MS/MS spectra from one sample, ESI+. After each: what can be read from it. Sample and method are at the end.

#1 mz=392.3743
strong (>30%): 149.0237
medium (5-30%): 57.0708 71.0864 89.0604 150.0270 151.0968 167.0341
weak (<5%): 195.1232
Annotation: Ion formula C22H50NO4+; adduct and structure open. RT 2.3 min.

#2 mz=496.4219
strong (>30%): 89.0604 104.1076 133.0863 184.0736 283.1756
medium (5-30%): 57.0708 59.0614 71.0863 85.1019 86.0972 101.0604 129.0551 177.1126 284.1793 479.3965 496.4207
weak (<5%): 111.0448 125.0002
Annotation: Low-mass fragments fit 104.1076 C5H14NO+, 101.0604 C5H9O2+, 89.0604 C4H9O2+, 86.0972 C5H12N+, 85.1019 C6H13+, 71.0863 C5H11+, 59.0614 C2H7N2+, 57.0708 C4H9+. Formula: undetermined. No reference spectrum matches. RT 2.2 min.

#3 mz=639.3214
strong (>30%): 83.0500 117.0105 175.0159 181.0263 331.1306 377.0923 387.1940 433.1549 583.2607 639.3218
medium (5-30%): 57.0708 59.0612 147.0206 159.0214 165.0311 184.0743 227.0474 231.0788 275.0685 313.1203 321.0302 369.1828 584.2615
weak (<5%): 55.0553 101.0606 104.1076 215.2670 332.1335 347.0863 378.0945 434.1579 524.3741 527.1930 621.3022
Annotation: Precursor loses C4H8 to 583.2607. Low-mass fragments fit 83.0500 C5H7O+, 59.0612 C2H7N2+, 57.0708 C4H9+. Formula: undetermined. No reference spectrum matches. RT 2.2 min.

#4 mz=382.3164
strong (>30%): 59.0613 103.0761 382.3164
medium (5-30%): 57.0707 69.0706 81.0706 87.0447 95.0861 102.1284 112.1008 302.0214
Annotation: Low-mass fragments fit 103.0761 C5H11O2+, 102.1284 C6H16N+, 95.0861 C7H11+, 87.0447 C4H7O2+, 81.0706 C6H9+, 69.0706 C5H9+, 59.0613 C2H7N2+, 57.0707 C4H9+. Formula: undetermined. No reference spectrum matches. RT 2.3 min.

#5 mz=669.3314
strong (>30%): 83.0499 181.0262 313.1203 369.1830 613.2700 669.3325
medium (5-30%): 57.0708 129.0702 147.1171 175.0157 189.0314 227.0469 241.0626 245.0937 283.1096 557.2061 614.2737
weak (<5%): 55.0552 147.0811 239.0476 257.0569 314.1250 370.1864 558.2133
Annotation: Likely formula C34H54O9P2 ([M+H]+, ion C34H55O9P2+). (p = 0.85). RT 2.2 min.
Assigned peaks: m/z 669.3325 C34H55O9P2+ precursor; m/z 613.2700 C30H47O9P2+ (loss of C4H8); m/z 557.2061 C26H39O9P2+ (loss of C8H16); m/z 369.1830 C19H30O5P+; m/z 313.1203 C15H22O5P+; m/z 283.1096 C14H20O4P+; m/z 245.0937 C11H18O4P+; m/z 241.0626 C11H14O4P+; m/z 227.0469 C10H12O4P+; m/z 189.0314 C7H10O4P+; m/z 181.0262 C5H10O5P+; m/z 175.0157 C6H8O4P+; m/z 147.1171 C11H15+; m/z 129.0702 C10H9+; m/z 83.0499 C5H7O+; m/z 57.0708 C4H9+; m/z 55.0552 C4H7+
Candidates for C34H54O9P2 [M+H]+, with the chance of each: COP(=O)(OCC1(CO)COP(=O)(Oc2ccc(C(C)(C)C)cc2C(C)(C)C)OC1)Oc1ccc(C(C)(C)C)cc1C(C)(C)C (in silico): 19%; other: 81%

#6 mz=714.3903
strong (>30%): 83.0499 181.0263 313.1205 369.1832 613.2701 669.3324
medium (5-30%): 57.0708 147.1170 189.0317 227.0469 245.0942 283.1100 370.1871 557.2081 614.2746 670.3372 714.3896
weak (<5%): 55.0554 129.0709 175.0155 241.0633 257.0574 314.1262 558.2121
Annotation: Low-mass fragments fit 147.1170 C11H15+, 83.0499 C5H7O+, 57.0708 C4H9+. Formula: undetermined. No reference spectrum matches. RT 2.2 min.

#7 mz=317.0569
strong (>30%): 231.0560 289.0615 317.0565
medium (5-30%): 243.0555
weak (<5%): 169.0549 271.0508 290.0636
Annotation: Formula candidates: C9H19O8P2+ 0.15. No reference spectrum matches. RT 2.4 min.

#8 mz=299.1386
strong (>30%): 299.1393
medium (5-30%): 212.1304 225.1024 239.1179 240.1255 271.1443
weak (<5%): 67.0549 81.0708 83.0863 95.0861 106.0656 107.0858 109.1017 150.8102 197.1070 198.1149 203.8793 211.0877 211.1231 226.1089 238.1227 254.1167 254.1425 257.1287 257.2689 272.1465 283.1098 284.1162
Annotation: Likely formula C17H18N2O3 ([M+H]+, ion C17H19N2O3+). (p = 0.77). RT 2.2 min.
Assigned peaks: m/z 299.1393 C17H19N2O3+ precursor; m/z 284.1162 C16H16N2O3+•; m/z 283.1098 C16H15N2O3+ (loss of CH4); m/z 271.1443 C16H19N2O2+ (loss of CO); m/z 257.1287 C15H17N2O2+ (loss of C2H2O); m/z 239.1179 C15H15N2O+ (loss of C2H4O2); m/z 238.1227 C16H16NO+ (loss of CH3NO2); m/z 225.1024 C14H13N2O+ (loss of C3H6O2); m/z 211.1231 C14H15N2+ (loss of C3H4O3); m/z 211.0877 C13H11N2O+ (loss of C4H8O2); m/z 109.1017 C8H13+ (loss of C9H6N2O3); m/z 107.0858 C8H11+ (loss of C9H8N2O3); m/z 106.0656 C7H8N+ (loss of C10H11NO3); m/z 95.0861 C7H11+; m/z 83.0863 C6H11+; m/z 81.0708 C6H9+; m/z 67.0549 C5H7+

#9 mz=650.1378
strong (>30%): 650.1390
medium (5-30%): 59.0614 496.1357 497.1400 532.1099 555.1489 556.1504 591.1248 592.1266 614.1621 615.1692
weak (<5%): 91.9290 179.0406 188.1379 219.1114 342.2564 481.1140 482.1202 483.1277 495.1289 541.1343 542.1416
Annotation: Precursor loses HCl to 614.1621. Low-mass fragments fit 59.0614 C2H7N2+. Formula: undetermined. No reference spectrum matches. RT 2.3 min.

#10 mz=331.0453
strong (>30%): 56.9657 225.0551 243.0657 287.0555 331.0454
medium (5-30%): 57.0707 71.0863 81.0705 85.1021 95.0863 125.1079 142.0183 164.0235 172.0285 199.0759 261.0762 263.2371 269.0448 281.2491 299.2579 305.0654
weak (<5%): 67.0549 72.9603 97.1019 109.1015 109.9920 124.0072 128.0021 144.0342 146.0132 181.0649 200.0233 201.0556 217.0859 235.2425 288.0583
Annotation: Precursor loses CO2 to 287.0555. Low-mass fragments fit 125.1079 C7H13N2+, 109.1015 C8H13+, 97.1019 C7H13+, 95.0863 C7H11+, 85.1021 C6H13+, 81.0705 C6H9+, 71.0863 C5H11+, 57.0707 C4H9+. Formula: undetermined. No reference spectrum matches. RT 2.2 min.

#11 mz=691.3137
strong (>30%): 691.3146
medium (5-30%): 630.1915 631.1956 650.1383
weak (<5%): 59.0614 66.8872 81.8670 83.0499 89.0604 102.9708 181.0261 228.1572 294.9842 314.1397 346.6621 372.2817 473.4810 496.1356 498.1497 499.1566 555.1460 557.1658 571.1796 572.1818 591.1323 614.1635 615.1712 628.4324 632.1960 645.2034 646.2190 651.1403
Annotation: Tentative composition C34H54NaO9P2+. This ion alone may not settle the call. RT 2.3 min.

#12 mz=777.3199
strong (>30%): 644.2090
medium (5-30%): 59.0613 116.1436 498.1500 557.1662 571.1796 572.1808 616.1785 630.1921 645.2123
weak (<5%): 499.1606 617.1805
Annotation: Low-mass fragments fit 116.1436 C7H18N+, 59.0613 C2H7N2+. Formula: undetermined. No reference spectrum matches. RT 2.3 min.

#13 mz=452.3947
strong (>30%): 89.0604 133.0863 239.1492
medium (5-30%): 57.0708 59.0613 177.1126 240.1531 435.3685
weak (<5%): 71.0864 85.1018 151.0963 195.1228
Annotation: Likely CCCCCCCCCCCCCCOCCOCCOCCOCCOCCO or a close isomer (C24H50O6, [M+NH4]+). Class: Organooxygen compounds. (p = 0.74). RT 2.3 min.
Assigned peaks: m/z 435.3685 C24H51O6+ (loss of NH3); m/z 239.1492 C10H23O6+; m/z 195.1228 C8H19O5+; m/z 85.1018 C6H13+; m/z 71.0864 C5H11+; m/z 57.0708 C4H9+
Candidates for C24H50O6 [M+NH4]+, with the chance of each: CCCCCCCCCCCCCCOCCOCCOCCOCCOCCO: 74%; other: 26%

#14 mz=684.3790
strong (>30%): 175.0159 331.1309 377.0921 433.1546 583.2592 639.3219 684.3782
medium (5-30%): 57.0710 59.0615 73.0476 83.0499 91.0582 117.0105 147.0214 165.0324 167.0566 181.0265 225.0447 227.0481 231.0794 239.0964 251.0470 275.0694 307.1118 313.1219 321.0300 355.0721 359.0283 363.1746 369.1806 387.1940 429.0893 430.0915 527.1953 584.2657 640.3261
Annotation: Precursor loses C2H7N to 639.3219. Low-mass fragments fit 83.0499 C5H7O+, 59.0615 C2H7N2+, 57.0710 C4H9+. Formula: undetermined. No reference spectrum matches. RT 2.2 min.

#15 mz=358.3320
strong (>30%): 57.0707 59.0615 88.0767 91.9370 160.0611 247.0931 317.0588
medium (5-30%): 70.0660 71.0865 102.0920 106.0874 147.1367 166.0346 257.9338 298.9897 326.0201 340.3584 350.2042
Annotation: Tentative composition C21H44NO3+. RT 2.2 min.

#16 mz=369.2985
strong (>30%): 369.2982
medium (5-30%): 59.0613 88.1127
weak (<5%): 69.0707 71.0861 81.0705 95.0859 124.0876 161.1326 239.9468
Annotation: Ion formula C20H42NaO4+; adduct and structure open. This ion alone may not settle the call. RT 2.4 min.

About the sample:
Sample origin: Homo sapiens
This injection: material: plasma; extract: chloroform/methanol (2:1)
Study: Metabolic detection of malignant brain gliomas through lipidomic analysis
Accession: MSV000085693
